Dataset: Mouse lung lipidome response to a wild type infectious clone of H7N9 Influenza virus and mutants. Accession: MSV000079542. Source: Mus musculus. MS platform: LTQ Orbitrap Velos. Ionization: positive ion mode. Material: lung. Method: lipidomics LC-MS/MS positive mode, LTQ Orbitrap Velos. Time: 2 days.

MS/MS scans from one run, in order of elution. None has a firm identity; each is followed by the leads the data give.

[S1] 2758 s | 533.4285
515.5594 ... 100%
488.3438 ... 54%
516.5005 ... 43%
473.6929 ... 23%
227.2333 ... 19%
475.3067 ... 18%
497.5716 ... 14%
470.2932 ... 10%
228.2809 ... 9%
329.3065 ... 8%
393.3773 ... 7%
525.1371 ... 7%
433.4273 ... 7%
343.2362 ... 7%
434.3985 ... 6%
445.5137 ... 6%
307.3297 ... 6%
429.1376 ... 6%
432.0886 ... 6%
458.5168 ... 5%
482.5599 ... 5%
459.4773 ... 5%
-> Tentative composition C32H57N2O4+. This scan alone may not settle the call. Much of the strong signal is not assigned to this ion.

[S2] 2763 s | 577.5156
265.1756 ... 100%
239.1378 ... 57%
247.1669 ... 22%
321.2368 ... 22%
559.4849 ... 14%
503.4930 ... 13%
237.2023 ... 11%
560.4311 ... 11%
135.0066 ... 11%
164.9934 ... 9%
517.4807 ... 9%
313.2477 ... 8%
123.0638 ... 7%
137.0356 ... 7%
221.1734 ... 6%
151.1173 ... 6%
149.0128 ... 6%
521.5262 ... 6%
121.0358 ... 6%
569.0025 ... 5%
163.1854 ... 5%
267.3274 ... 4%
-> Ion formula C37H69O4+; adduct and structure open. This scan alone may not settle the call.

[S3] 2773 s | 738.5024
597.4836 ... 100%
311.2563 ... 58% = C19H35O3+
184.0722 ... 45% = C5H15NO4P+
313.2722 ... 44% = C19H37O3+
647.4172 ... 19%
95.0852 ... 16% = C7H11+
121.1007 ... 15% = C9H13+
119.0848 ... 12% = C9H11+
591.3564 ... 11%
133.1004 ... 10% = C10H13+
131.0849 ... 10% = C10H11+
203.1778 ... 10% = C15H23+
91.0538 ... 9% = C7H7+
109.1007 ... 9% = C8H13+
93.0696 ... 9% = C7H9+
105.0694 ... 8% = C8H9+
117.0693 ... 7% = C9H9+
107.0850 ... 7% = C8H11+
237.2197 ... 7% = C16H29O+
135.1158 ... 7% = C10H15+
97.1007 ... 6% = C7H13+
239.2357 ... 5% = C16H31O+
-> Ion formula C41H73NO8P+; adduct and structure open. Estimated probability 1.00.

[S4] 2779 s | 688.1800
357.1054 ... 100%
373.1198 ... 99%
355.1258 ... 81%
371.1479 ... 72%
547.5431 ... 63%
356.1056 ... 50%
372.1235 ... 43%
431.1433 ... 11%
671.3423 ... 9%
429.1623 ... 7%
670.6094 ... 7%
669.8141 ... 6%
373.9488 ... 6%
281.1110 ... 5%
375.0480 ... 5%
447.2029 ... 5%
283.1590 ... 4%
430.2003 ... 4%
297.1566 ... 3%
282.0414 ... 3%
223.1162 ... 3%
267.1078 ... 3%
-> Likely siloxane background ion. This scan alone may not settle the call. Estimated probability 0.93.

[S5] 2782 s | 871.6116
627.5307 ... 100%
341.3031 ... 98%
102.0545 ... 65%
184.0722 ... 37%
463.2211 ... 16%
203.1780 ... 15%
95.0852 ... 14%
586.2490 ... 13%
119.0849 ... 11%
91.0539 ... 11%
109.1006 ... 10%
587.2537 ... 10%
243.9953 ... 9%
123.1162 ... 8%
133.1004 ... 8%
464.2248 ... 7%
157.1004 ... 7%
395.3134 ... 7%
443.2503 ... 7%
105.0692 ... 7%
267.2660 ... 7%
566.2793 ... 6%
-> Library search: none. No formula scored well. By mass alone: 157.1004 C12H13+, 133.1004 C10H13+, 123.1162 C9H15+, 119.0849 C9H11+, 109.1006 C8H13+, 105.0692 C8H9+, 102.0545 C4H8NO2+, 95.0852 C7H11+, 91.0539 C7H7+.

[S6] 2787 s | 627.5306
341.3031 ... 100% = C21H41O3+
95.0852 ... 40% = C7H11+
627.5302 ... 31% = C41H71O4+ (precursor)
119.0850 ... 25% = C9H11+
109.1007 ... 21% = C8H13+
91.0539 ... 21% = C7H7+
133.1005 ... 19% = C10H13+
203.1782 ... 18% = C15H23+
105.0694 ... 17% = C8H9+
93.0694 ... 12% = C7H9+
97.1009 ... 12% = C7H13+
121.1006 ... 11% = C9H13+
123.1161 ... 10% = C9H15+
131.0847 ... 10% = C10H11+
395.3144 ... 9% = C24H43O4+
117.0691 ... 8% = C9H9+
147.1160 ... 8% = C11H15+
107.0851 ... 8% = C8H11+
137.1319 ... 7% = C10H17+
111.1163 ... 6% = C8H15+
145.1004 ... 6% = C11H13+
157.1003 ... 6% = C12H13+
-> Tentative composition C41H71O4+.

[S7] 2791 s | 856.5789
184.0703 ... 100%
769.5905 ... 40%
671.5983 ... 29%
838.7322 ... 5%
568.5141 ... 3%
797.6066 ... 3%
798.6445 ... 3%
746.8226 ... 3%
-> Tentative composition C50H83NO8P+.

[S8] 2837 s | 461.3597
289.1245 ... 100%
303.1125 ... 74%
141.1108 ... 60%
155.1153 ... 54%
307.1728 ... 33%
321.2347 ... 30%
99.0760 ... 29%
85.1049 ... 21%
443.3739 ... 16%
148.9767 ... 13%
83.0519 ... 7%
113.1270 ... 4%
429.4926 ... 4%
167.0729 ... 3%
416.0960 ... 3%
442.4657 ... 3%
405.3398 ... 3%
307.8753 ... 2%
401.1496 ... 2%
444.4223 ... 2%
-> Ion formula C29H49O4+; adduct and structure open. This scan alone may not settle the call. Much of the strong signal is not assigned to this ion.
